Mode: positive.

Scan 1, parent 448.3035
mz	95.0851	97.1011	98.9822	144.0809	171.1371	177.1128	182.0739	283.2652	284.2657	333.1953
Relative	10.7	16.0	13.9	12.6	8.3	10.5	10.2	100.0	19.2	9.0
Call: Best ion formula, uncertain: C26H42NO5+. A better scan would help confirm this. It comes off at 7.4 min.

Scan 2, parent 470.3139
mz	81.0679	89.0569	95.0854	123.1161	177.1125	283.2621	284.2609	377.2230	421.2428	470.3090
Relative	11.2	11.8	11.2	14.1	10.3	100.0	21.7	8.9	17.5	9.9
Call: Small ions: 123.1161 C9H15+, 95.0854 C7H11+. It comes off at 7.4 min.

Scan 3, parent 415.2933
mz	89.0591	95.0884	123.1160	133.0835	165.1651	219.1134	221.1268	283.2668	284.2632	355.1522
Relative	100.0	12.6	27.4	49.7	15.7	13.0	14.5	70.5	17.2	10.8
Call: Small ions: 123.1160 C9H15+, 89.0591 C4H9O2+. It comes off at 7.4 min.

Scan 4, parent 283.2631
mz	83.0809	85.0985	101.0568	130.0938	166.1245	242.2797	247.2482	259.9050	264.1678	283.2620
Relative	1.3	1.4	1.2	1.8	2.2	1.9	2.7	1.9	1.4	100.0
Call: Best ion formula, uncertain: C18H35O2+. It comes off at 7.5 min.

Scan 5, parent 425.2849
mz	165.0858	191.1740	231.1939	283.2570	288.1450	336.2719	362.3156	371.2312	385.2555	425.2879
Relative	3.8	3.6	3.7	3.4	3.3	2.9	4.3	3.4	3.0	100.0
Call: Best ion formula, uncertain: C22H42NaO6+. A better scan would help confirm this. It comes off at 7.5 min.

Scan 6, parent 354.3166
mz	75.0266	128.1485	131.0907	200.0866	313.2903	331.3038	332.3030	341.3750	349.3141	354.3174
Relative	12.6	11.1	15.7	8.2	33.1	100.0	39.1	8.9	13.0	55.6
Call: No annotation. It comes off at 7.5 min.

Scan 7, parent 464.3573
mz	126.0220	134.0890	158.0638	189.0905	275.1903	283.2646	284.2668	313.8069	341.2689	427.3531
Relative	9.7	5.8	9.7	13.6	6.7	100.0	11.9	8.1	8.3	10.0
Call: Best ion formula, uncertain: C24H50NO7+. It comes off at 7.5 min.

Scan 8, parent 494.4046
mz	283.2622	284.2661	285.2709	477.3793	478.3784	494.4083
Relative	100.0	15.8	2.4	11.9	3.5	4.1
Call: Composition C26H56NO7+; not identified further. Much of the strong signal is not assigned to this ion. It comes off at 7.6 min.

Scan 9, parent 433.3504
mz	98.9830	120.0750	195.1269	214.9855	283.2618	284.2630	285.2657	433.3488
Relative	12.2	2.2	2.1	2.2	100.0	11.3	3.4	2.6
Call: Likely 2-[2-[2-(2-hydroxyethoxy)ethoxy]ethoxy]ethyl hexadecanoate, CCCCCCCCCCCCCCCC(=O)OCCOCCOCCOCCO or a close isomer (C24H48O6, [M+H]+). It comes off at 7.6 min.
Annotated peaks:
- 433.3488 C24H49O6+ precursor
- 283.2618 C18H35O2+
Candidates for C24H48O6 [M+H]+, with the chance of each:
- 2-[2-[2-(2-hydroxyethoxy)ethoxy]ethoxy]ethyl hexadecanoate, CCCCCCCCCCCCCCCC(=O)OCCOCCOCCOCCO, p=0.80
- something else, p=0.20

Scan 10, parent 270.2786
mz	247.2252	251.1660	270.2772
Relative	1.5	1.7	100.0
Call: Composition C17H36NO+; not identified further. A better scan would help confirm this. It comes off at 7.6 min.

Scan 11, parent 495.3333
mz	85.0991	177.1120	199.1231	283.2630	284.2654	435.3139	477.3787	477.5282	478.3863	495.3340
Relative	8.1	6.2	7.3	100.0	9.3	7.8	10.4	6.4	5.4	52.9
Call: Best ion formula, uncertain: C28H47O7+. A better scan would help confirm this. It comes off at 7.7 min.
Annotated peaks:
- 495.3340 C28H47O7+ precursor
- 283.2630 C18H35O2+

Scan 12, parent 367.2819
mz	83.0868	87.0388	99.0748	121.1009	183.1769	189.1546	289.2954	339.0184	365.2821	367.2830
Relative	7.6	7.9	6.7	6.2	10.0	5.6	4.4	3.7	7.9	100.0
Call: Best ion formula, uncertain: C22H39O4+. A better scan would help confirm this. It comes off at 7.7 min.

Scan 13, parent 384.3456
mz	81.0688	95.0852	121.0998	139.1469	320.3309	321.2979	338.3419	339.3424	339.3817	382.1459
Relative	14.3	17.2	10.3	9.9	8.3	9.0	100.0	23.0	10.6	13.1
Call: Best ion formula, uncertain: C23H46NO3+. It comes off at 7.7 min.
Annotated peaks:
- 338.3419 C22H44NO+
- 320.3309 C22H42N+
- 139.1469 C10H19+
- 95.0852 C7H11+
- 81.0688 C6H9+

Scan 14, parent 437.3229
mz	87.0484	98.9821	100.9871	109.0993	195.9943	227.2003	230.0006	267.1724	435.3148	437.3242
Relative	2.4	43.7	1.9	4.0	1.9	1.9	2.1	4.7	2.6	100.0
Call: Best ion formula, uncertain: C24H46NaO5+. This ion alone may not settle the call. It comes off at 7.7 min.

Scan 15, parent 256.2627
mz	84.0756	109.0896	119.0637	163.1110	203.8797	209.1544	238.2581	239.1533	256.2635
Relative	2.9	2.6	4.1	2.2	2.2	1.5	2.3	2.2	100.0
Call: Composition C16H34NO+; not identified further. A better scan would help confirm this. It comes off at 7.8 min.

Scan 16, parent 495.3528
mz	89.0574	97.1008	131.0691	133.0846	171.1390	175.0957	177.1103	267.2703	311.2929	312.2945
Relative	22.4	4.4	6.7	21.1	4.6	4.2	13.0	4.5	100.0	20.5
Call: Best ion formula, uncertain: C24H52N2O6P+. A better scan would help confirm this. It comes off at 7.9 min.
Annotated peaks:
- 311.2929 C20H39O2+
- 131.0691 C6H11O3+
- 97.1008 C7H13+

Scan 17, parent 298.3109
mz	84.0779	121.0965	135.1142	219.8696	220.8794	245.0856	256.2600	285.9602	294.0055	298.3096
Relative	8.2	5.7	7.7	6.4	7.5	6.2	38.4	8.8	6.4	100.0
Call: Best ion formula, uncertain: C19H40NO+. It comes off at 7.9 min.

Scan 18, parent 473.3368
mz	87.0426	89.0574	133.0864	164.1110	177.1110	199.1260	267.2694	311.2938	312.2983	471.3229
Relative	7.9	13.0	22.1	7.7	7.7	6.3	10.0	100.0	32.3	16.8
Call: Best ion formula, uncertain: C28H45N2O4+. A better scan would help confirm this. It comes off at 7.9 min.
Annotated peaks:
- 311.2938 C20H39O2+
- 267.2694 C18H35O+

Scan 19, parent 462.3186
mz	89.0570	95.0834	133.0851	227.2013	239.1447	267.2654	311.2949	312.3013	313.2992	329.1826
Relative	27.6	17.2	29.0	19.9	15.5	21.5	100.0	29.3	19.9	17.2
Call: Best ion formula, uncertain: C27H44NO5+. A better scan would help confirm this. It comes off at 7.9 min.
Annotated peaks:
- 311.2949 C20H39O2+
- 227.2013 C14H27O2+
Candidates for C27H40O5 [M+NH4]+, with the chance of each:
- CC1CCC2(OC1)OC1CC3C4CCC5CC(O)CCC5(C)C4C(=O)C(=O)C3(C)C1C2C, p=0.10
- CC1COC2(OC3CC4C5CCC6CC(O)CCC6(C)C5CC(=O)C4(C)C3C2C)C(=O)C1, p=0.07
- Nummularogenin, CC1CCC2(OC1)OC1CC3C4CCC5CC(O)C(=O)CC5(C)C4CC(=O)C3(C)C1C2C, p=0.03
- something else, p=0.80

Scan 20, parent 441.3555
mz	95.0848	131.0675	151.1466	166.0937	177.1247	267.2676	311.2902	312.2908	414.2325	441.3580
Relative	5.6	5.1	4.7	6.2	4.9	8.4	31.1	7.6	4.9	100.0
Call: Best ion formula, uncertain: C26H49O5+. A better scan would help confirm this. It comes off at 7.9 min.

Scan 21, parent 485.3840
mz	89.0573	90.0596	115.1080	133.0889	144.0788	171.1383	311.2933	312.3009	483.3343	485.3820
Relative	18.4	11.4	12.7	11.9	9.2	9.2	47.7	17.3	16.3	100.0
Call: Best ion formula, uncertain: C28H53O6+. It comes off at 8.0 min.

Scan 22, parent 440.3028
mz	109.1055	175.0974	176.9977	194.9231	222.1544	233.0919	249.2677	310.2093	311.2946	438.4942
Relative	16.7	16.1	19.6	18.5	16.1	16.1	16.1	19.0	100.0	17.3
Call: Not annotated. It comes off at 8.0 min.

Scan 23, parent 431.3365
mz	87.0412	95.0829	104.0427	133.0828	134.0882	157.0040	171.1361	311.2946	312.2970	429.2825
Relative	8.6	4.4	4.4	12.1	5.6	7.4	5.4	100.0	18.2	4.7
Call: Composition C24H47O6+; not identified further. A better scan would help confirm this. It comes off at 8.0 min.
Annotated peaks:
- 311.2946 C20H39O2+

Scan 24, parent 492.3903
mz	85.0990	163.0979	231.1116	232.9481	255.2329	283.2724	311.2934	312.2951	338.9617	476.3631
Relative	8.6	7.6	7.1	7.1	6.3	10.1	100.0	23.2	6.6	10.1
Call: Best ion formula, uncertain: C26H54NO7+. This ion alone may not settle the call. It comes off at 8.0 min.
Annotated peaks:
- 311.2934 C20H39O2+
- 255.2329 C16H31O2+

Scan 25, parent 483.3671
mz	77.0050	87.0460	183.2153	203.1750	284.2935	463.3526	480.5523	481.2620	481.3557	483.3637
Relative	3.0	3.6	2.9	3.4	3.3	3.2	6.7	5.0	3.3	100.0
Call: Best ion formula, uncertain: C26H52NaO6+. A better scan would help confirm this. It comes off at 8.1 min.

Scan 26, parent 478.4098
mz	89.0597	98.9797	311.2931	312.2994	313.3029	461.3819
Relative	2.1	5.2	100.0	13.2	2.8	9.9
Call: Composition C26H56NO6+; not identified further. Much of the strong signal is not assigned to this ion. It comes off at 8.2 min.

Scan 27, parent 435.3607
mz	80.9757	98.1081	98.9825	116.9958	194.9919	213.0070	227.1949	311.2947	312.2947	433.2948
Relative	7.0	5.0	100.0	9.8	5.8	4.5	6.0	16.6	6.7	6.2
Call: Composition C24H52O4P+; not identified further. A better scan would help confirm this. Much of the strong signal is not assigned to this ion. It comes off at 8.2 min.

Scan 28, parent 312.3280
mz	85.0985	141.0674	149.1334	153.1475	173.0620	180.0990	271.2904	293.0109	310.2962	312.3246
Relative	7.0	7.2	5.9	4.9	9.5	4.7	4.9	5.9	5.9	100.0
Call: Best ion formula, uncertain: C20H42NO+. A better scan would help confirm this. It comes off at 8.3 min.

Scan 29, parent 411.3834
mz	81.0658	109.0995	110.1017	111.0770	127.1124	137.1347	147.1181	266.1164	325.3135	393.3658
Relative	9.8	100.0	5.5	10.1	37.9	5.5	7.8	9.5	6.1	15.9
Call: Composition C26H51O3+; not identified further. A better scan would help confirm this. Much of the strong signal is not assigned to this ion. It comes off at 8.4 min.

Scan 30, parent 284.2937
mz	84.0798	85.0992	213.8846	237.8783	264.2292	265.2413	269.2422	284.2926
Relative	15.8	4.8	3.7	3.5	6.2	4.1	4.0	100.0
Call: Ion C18H38NO+, likely [M+H]+ of C18H37NO; structure open. It comes off at 8.4 min.

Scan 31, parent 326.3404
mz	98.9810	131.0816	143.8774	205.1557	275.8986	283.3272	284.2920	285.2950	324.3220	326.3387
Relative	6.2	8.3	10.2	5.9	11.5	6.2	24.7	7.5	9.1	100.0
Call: Composition C21H44NO+; not identified further. A better scan would help confirm this. It comes off at 8.4 min.

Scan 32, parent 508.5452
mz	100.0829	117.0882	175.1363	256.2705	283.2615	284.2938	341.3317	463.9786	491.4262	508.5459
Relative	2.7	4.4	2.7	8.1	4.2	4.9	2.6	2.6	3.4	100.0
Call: Best ion formula, uncertain: C34H70NO+. A better scan would help confirm this. It comes off at 8.5 min.

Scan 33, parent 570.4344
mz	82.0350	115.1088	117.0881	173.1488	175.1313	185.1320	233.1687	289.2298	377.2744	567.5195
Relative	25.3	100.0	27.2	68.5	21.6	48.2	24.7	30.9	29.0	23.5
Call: Unknown. It comes off at 8.5 min.

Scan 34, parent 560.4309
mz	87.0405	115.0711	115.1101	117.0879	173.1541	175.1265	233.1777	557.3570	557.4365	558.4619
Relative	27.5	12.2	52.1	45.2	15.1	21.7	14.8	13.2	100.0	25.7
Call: Small ions: 173.1541 C10H21O2+. It comes off at 8.5 min.

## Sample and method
Species: Homo sapiens
Acquired on: maXis
Study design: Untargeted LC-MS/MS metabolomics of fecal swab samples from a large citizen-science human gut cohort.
Clinical group: healthy
Material: feces
Extract: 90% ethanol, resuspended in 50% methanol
Dataset: AmericanGut3K dataset
